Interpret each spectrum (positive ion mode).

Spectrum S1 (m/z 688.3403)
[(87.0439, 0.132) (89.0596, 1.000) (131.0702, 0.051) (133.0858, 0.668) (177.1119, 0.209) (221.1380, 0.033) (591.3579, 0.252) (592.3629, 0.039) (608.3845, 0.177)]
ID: Ion formula probably C26H58NO17S+. It comes off at 3.1 min.
Peak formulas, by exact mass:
  87.0439: C4H7O2+
  89.0596: C4H9O2+
  131.0702: C6H11O3+
  177.1119: C8H17O4+
  591.3579: C26H55O14+
Chance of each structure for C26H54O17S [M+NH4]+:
  O=S(=O)(O)OCCOCCOCCOCCOCCOCCOCCOCCOCCOCCOCCOCCOCCO (0.49)
  something else (0.51)

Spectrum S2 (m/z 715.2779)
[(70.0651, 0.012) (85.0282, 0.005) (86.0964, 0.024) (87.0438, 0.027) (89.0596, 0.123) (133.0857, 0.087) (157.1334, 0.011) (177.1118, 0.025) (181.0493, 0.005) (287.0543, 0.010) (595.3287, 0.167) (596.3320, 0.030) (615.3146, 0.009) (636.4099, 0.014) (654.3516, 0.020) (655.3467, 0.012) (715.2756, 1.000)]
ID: Low-mass fragments fit 157.1334 C8H17N2O+, 89.0596 C4H9O2+, 87.0438 C4H7O2+, 86.0964 C5H12N+, 70.0651 C4H8N+. Often a marker: 89.0596 (polyethylene glycol unit); isomers are possible. It comes off at 3.1 min.

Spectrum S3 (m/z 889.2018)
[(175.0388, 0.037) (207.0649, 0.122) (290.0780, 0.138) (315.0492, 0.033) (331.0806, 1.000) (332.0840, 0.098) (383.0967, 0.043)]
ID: Tentatively Tricin 7-[sinapoyl-(->2)-glucuronyl-(1->2)-glucuronide], COc1cc(C=CC(=O)OC2C(OC3C(Oc4cc(O)c5c(=O)cc(-c6cc(OC)c(O)c(OC)c6)oc5c4)OC(C(=O)O)C(O)C3O)OC(C(=O)O)C(O)C2O)cc(OC)c1O or a related isomer (C40H40O23, [M+H]+). It comes off at 3.5 min.
Peak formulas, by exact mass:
  207.0649: C11H11O4+
  290.0780: C15H14O6+•
  331.0806: C17H15O7+
  383.0967: C17H19O10+
Chance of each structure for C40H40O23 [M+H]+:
  Tricin 7-[sinapoyl-(->2)-glucuronyl-(1->2)-glucuronide], COc1cc(C=CC(=O)OC2C(OC3C(Oc4cc(O)c5c(=O)cc(-c6cc(OC)c(O)c(OC)c6)oc5c4)OC(C(=O)O)C(O)C3O)OC(C(=O)O)C(O)C2O)cc(OC)c1O (0.63)
  something else (0.37)

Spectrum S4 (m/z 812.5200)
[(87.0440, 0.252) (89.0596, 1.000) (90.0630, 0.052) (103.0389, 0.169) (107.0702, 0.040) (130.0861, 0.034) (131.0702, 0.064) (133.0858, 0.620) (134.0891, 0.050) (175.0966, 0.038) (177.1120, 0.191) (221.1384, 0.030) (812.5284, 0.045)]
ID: Ion formula probably C36H78NO18+. This spectrum alone may not be enough to confirm it. It comes off at 3.6 min.
Peak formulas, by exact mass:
  87.0440: C4H7O2+
  89.0596: C4H9O2+
  103.0389: C4H7O3+
  131.0702: C6H11O3+
  177.1120: C8H17O4+
  812.5284: C36H78NO18+ (precursor)
Chance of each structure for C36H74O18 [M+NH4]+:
  COCCOCCOCCOCCOCCOCCOCCOCCOCCOCCOCCOCCOCCOCCOCCOCCOCCOC (0.36)
  COCCOCCOCCOCCOCCOCC(COCCOCCOCCOCCOCCOC)OCCOCCOCCOCCOCCOC (0.03)
  something else (0.61)

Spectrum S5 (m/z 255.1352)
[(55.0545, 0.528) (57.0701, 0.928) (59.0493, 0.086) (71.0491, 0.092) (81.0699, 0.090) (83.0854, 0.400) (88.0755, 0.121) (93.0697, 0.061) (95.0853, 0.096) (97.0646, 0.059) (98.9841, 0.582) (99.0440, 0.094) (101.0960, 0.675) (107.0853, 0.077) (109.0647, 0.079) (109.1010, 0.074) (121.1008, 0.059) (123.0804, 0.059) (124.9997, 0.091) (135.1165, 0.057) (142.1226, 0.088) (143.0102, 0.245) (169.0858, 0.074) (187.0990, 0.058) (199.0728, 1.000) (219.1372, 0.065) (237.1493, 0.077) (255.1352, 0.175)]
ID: Ion formula probably C10H24O5P+. It comes off at 3.8 min.
Peak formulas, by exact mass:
  55.0545: C4H7+
  57.0701: C4H9+
  59.0493: C3H7O+
  71.0491: C4H7O+
  81.0699: C6H9+
  83.0854: C6H11+
  93.0697: C7H9+
  95.0853: C7H11+
  97.0646: C6H9O+
  98.9841: H4O4P+
  99.0440: C5H7O2+
  101.0960: C6H13O+
  107.0853: C8H11+
  109.0647: C7H9O+
  109.1010: C8H13+
  121.1008: C9H13+
  123.0804: C8H11O+
  124.9997: C2H6O4P+
  135.1165: C10H15+
  143.0102: C2H8O5P+
  199.0728: C6H16O5P+
  255.1352: C10H24O5P+ (precursor)
Chance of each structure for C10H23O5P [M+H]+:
  2-butoxyethyl butyl hydrogen phosphate, CCCCOCCOP(=O)(O)OCCCC (0.20)
  something else (0.80)

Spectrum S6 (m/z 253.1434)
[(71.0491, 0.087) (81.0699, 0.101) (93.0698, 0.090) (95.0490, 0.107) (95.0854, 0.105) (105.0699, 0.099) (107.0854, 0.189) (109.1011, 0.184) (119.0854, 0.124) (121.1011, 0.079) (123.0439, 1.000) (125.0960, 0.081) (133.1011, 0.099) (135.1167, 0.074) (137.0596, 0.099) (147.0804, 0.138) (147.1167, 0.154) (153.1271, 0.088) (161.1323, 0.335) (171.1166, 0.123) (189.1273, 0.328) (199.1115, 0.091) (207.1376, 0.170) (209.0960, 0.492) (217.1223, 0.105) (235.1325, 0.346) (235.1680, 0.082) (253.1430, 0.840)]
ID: Likely formula C14H20O4 ([M+H]+, ion C14H21O4+). It comes off at 4.3 min.
Peak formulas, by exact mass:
  71.0491: C4H7O+
  81.0699: C6H9+
  93.0698: C7H9+
  95.0490: C6H7O+
  95.0854: C7H11+
  105.0699: C8H9+
  107.0854: C8H11+
  109.1011: C8H13+
  119.0854: C9H11+
  121.1011: C9H13+
  123.0439: C7H7O2+
  125.0960: C8H13O+
  135.1167: C10H15+
  137.0596: C8H9O2+
  147.0804: C10H11O+
  147.1167: C11H15+
  153.1271: C10H17O+
  161.1323: C12H17+
  171.1166: C13H15+
  189.1273: C13H17O+
  199.1115: C14H15O+
  207.1376: C13H19O2+
  217.1223: C14H17O2+
  235.1325: C14H19O3+
  253.1430: C14H21O4+ (precursor)

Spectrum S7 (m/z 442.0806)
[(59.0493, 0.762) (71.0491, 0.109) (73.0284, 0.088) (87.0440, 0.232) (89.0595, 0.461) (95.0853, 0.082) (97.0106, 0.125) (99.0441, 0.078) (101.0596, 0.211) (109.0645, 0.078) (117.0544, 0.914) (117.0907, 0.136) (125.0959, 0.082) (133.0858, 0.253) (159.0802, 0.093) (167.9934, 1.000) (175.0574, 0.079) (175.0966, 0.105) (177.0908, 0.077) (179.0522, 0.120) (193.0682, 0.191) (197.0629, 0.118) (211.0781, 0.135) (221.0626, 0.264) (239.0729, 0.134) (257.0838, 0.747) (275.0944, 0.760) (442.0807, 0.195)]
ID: Low-mass fragments fit 125.0959 C8H13O+, 117.0907 C6H13O2+, 117.0544 C5H9O3+, 109.0645 C7H9O+, 101.0596 C5H9O2+, 99.0441 C5H7O2+, 95.0853 C7H11+, 89.0595 C4H9O2+, 87.0440 C4H7O2+, 73.0284 C3H5O2+, 71.0491 C4H7O+, 59.0493 C3H7O+. Often a marker: 89.0595 (polyethylene glycol unit); isomers are possible. It comes off at 4.3 min.

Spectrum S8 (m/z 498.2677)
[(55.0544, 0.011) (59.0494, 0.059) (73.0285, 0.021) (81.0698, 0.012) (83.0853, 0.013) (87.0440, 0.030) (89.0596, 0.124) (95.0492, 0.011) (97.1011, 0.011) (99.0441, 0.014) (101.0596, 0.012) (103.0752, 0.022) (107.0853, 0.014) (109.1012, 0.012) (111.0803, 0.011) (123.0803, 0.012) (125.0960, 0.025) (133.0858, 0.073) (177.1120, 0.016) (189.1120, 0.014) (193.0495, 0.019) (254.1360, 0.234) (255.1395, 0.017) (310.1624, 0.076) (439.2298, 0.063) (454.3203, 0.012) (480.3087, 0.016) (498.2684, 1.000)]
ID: Likely formula C23H41NO9 ([M+Na]+, ion C23H41NNaO9+). Another ion of the same compound would help confirm this. It comes off at 4.3 min.
Peak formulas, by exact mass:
  55.0544: C4H7+
  59.0494: C3H7O+
  73.0285: C3H5O2+
  81.0698: C6H9+
  83.0853: C6H11+
  87.0440: C4H7O2+
  89.0596: C4H9O2+
  95.0492: C6H7O+
  97.1011: C7H13+
  99.0441: C5H7O2+
  101.0596: C5H9O2+
  103.0752: C5H11O2+
  107.0853: C8H11+
  109.1012: C8H13+
  111.0803: C7H11O+
  123.0803: C8H11O+
  125.0960: C8H13O+
  177.1120: C8H17O4+
  189.1120: C9H17O4+
  193.0495: C10H9O4+
  254.1360: C11H21NNaO4+
  310.1624: C14H25NNaO5+
  439.2298: C21H36NaO8+
  498.2684: C23H41NNaO9+ (precursor)

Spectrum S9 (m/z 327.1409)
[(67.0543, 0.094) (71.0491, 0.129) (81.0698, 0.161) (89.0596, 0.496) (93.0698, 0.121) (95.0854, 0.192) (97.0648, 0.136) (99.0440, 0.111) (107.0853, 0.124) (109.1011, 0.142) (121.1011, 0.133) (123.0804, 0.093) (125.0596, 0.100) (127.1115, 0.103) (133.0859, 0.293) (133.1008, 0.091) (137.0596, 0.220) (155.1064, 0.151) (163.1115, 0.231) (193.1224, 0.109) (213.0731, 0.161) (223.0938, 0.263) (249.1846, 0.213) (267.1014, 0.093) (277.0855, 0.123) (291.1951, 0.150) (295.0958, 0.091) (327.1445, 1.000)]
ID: Low-mass fragments fit 163.1115 C11H15O+, 155.1064 C9H15O2+, 137.0596 C8H9O2+, 127.1115 C8H15O+, 125.0596 C7H9O2+, 123.0804 C8H11O+, 121.1011 C9H13+, 109.1011 C8H13+, 107.0853 C8H11+, 99.0440 C5H7O2+, 97.0648 C6H9O+, 95.0854 C7H11+, 93.0698 C7H9+, 89.0596 C4H9O2+, 81.0698 C6H9+, 71.0491 C4H7O+, 67.0543 C5H7+. Often a marker: 89.0596 (polyethylene glycol unit); isomers are possible. It comes off at 4.4 min.

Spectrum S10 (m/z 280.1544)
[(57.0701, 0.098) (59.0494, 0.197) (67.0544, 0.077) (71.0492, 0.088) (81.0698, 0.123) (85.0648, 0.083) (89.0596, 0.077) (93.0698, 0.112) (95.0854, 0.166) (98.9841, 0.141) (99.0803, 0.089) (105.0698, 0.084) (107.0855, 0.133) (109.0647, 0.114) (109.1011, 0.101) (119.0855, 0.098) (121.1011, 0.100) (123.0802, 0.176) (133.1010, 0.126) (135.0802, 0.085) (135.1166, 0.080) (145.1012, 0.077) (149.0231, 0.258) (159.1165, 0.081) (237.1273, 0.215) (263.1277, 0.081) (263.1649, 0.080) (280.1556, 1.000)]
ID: Ion formula probably C15H22NO4+. It comes off at 4.5 min.
Peak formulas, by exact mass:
  57.0701: C4H9+
  59.0494: C3H7O+
  67.0544: C5H7+
  71.0492: C4H7O+
  81.0698: C6H9+
  85.0648: C5H9O+
  93.0698: C7H9+
  95.0854: C7H11+
  99.0803: C6H11O+
  105.0698: C8H9+
  107.0855: C8H11+
  109.0647: C7H9O+
  109.1011: C8H13+
  119.0855: C9H11+
  121.1011: C9H13+
  123.0802: C8H11O+
  135.0802: C9H11O+
  135.1166: C10H15+
  145.1012: C11H13+
  149.0231: C8H5O3+
  159.1165: C12H15+
  263.1277: C15H19O4+
  280.1556: C15H22NO4+ (precursor)

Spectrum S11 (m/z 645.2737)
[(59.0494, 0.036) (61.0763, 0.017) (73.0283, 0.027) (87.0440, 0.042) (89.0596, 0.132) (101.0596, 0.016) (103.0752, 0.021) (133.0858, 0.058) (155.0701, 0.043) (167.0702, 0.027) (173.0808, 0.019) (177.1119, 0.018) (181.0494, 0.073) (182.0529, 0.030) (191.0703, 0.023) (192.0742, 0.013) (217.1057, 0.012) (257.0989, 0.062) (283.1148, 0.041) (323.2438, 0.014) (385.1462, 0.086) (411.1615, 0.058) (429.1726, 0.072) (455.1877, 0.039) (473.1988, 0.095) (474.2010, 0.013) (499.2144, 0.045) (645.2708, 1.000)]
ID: Precursor loses C6H10O4 to 499.2144. Low-mass fragments fit 173.0808 C8H13O4+, 167.0702 C9H11O3+, 155.0701 C8H11O3+, 103.0752 C5H11O2+, 101.0596 C5H9O2+, 89.0596 C4H9O2+, 87.0440 C4H7O2+, 73.0283 C3H5O2+, 61.0763 C2H9N2+, 59.0494 C3H7O+. Often a marker: 89.0596 (polyethylene glycol unit); isomers are possible. It comes off at 4.6 min.

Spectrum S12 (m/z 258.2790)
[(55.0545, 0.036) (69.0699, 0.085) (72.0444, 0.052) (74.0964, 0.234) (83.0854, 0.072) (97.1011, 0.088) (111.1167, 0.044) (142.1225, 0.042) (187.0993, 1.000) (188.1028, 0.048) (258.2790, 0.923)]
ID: Ion formula probably C16H36NO+. It comes off at 4.7 min.

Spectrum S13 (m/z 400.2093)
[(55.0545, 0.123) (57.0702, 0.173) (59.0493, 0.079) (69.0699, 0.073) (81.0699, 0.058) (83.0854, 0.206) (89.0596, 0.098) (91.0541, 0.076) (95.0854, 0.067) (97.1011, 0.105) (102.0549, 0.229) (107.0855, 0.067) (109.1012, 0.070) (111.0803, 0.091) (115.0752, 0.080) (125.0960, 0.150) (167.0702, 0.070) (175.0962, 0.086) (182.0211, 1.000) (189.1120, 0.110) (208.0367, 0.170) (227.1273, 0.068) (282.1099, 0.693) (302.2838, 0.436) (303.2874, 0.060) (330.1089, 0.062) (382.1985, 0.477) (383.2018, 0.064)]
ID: Precursor loses H2O to 382.1985. Low-mass fragments fit 167.0702 C9H11O3+, 125.0960 C8H13O+, 115.0752 C6H11O2+, 111.0803 C7H11O+, 109.1012 C8H13+, 107.0855 C8H11+, 102.0549 C4H8NO2+, 97.1011 C7H13+, 95.0854 C7H11+, 91.0541 C7H7+, 89.0596 C4H9O2+, 83.0854 C6H11+, 81.0699 C6H9+, 69.0699 C5H9+, 59.0493 C3H7O+, 57.0702 C4H9+, 55.0545 C4H7+. Tentative formulas, best first: C16H35NO8P+ (score 0.39, explains 92%); C21H31NNaO5+ (score 0.37, explains 92%). It comes off at 4.7 min.

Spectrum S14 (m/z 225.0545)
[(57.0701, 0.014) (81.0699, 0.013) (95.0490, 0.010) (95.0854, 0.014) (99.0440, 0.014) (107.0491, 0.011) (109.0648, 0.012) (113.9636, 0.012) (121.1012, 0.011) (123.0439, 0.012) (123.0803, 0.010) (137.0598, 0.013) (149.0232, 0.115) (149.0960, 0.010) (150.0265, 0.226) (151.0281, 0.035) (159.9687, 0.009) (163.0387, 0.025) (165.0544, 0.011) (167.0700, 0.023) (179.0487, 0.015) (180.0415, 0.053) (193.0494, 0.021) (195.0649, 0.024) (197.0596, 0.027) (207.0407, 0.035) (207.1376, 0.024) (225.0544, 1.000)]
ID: Ion formula probably C14H9O3+. It comes off at 4.7 min.

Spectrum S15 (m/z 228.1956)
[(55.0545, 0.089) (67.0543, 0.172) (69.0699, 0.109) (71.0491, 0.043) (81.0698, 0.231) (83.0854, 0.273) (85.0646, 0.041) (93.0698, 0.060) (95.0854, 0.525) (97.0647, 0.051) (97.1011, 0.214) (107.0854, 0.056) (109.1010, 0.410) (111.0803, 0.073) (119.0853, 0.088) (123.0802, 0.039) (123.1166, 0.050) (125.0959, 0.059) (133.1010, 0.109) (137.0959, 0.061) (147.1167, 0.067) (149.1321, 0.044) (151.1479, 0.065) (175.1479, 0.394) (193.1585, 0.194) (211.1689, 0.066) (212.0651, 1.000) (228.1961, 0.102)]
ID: Ion formula C13H26NO2+; adduct and structure open. Class: Fatty Acyls. It comes off at 4.9 min.
Peak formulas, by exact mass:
  55.0545: C4H7+
  67.0543: C5H7+
  69.0699: C5H9+
  71.0491: C4H7O+
  81.0698: C6H9+
  83.0854: C6H11+
  85.0646: C5H9O+
  93.0698: C7H9+
  95.0854: C7H11+
  97.0647: C6H9O+
  97.1011: C7H13+
  107.0854: C8H11+
  109.1010: C8H13+
  111.0803: C7H11O+
  119.0853: C9H11+
  123.1166: C9H15+
  125.0959: C8H13O+
  147.1167: C11H15+
  149.1321: C11H17+
  151.1479: C11H19+
  175.1479: C13H19+
  193.1585: C13H21O+
  211.1689: C13H23O2+
  228.1961: C13H26NO2+ (precursor)

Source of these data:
Source given for the study: built environment
MS platform: Q Exactive
Setting: research building
Method: C18 positive ESI Q Exactive Plus
Surface location: floor_by_exit
Extract: 50% ethanol
Material: linoleum surface swab
Data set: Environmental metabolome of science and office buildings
